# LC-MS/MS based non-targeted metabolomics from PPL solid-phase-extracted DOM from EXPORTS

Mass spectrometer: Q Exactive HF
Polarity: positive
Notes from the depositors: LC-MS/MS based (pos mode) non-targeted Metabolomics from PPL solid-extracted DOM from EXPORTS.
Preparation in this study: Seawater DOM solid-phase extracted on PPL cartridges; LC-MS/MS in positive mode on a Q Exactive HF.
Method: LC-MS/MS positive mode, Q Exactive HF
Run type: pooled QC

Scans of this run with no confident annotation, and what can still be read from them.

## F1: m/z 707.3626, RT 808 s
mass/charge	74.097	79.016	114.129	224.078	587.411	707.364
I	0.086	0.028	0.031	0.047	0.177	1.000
Small ions: 114.129 C7H16N+, 74.097 C4H12N+.

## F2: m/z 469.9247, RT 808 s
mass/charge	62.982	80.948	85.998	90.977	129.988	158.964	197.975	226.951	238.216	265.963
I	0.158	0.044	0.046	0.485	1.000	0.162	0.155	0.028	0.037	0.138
Likely inorganic or metal-containing ion. (p = 0.80)

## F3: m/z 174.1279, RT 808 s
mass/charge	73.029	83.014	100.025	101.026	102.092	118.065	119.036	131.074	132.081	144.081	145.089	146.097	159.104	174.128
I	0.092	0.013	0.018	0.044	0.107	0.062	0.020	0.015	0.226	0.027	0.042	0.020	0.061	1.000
Likely 2,2,4-Trimethyl-1,2-dihydroquinoline, CC1=CC(C)(C)Nc2ccccc21 (C12H15N, [M+H]+). Likely class: Quinolines and derivatives. (p = 0.75).
Chance of each structure for C12H15N [M+H]+: 2,2,4-Trimethyl-1,2-dihydroquinoline, CC1=CC(C)(C)Nc2ccccc21: 0.75; something else: 0.25
Annotated peaks: 118.065: C8H8N+ loss of C4H8; 132.081: C9H10N+ loss of C3H6; 144.081: C10H10N+ loss of C2H6; 145.089: C10H11N+•; 146.097: C10H12N+ loss of C2H4; 174.128: C12H16N+ precursor

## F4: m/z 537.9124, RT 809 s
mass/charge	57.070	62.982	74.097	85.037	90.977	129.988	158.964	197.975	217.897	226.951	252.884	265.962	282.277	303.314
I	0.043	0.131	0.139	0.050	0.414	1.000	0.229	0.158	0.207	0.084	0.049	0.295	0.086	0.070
Likely inorganic or metal-containing ion. (p = 0.80)

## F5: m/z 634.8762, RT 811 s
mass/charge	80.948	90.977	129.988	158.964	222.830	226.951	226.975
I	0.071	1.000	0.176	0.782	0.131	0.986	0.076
Likely inorganic or metal-containing ion. (p = 0.80)

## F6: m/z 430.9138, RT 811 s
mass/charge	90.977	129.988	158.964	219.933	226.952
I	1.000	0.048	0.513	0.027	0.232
Reads as salt cluster ion (C6H6O12Na7+). (p = 0.84)

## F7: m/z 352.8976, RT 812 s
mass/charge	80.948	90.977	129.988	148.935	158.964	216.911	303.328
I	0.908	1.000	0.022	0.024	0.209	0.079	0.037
Likely inorganic or metal-containing ion. (p = 0.80)

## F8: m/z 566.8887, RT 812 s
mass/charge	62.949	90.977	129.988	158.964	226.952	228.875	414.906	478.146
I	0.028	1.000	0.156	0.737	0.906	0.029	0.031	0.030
Likely inorganic or metal-containing ion. (p = 0.80)

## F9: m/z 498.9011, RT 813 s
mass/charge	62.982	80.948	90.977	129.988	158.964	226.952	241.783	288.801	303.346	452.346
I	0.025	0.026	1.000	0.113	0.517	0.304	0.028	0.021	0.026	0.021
Reads as salt cluster ion (C7H3O10F6Na6+). (p = 0.96)

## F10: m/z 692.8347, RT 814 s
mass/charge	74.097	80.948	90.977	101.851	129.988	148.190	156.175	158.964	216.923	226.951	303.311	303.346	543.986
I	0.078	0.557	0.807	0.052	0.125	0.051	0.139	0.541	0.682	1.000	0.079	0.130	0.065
Likely inorganic or metal-containing ion. (p = 0.80)

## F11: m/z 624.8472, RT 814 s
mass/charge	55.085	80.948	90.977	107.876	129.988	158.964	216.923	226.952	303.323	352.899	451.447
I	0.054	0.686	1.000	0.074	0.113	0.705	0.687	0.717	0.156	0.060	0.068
Likely inorganic or metal-containing ion. (p = 0.80)

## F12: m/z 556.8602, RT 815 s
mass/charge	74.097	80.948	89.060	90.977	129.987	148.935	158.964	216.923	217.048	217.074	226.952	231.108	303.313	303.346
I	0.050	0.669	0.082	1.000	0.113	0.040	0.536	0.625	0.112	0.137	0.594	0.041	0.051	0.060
Likely inorganic or metal-containing ion. (p = 0.80)

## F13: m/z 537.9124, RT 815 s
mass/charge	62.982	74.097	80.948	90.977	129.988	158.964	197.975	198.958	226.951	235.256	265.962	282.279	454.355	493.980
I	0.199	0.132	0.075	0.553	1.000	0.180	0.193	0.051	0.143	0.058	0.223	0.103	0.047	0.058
Likely inorganic or metal-containing ion. (p = 0.80)

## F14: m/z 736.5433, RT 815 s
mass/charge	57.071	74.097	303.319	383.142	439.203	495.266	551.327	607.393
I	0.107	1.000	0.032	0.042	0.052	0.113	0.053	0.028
Small ions: 74.097 C4H12N+, 57.071 C4H9+. Tentative formulas, best first: C46H75NO4P+ (score 0.22, explains 80%).

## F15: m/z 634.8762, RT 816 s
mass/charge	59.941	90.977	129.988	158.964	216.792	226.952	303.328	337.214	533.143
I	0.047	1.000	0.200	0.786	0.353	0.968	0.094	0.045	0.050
Likely inorganic or metal-containing ion. (p = 0.80)
